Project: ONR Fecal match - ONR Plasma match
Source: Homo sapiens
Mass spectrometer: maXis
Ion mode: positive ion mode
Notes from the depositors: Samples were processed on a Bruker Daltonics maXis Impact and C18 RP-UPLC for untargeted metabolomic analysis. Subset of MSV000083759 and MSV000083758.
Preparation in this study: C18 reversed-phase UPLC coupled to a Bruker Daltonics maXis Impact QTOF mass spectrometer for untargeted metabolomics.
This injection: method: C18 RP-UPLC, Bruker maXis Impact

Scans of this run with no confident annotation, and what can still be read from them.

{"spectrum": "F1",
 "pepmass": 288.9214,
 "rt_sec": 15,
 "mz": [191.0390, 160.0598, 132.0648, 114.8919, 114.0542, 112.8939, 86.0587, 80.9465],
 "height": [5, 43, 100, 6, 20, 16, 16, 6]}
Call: Fragments with one fitting formula: 86.0587 C4H8NO+.

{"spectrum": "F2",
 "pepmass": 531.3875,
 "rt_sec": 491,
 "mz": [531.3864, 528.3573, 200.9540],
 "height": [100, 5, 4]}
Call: Ion formula probably C27H56NaO8+. This ion alone may not settle the call.

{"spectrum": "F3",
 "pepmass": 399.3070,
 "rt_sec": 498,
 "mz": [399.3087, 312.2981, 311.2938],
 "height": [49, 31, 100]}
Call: Candidate ion formulas, none certain: C23H43O5+ (69% of fragment height).

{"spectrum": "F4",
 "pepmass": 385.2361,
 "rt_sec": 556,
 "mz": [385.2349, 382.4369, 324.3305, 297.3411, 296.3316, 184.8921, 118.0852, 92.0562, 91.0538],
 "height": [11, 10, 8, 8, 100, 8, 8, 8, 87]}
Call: Fragments with one fitting formula: 118.0852 C5H12NO2+, 91.0538 C7H7+. Often a marker: 91.0538 (benzyl or tropylium); isomers are possible.
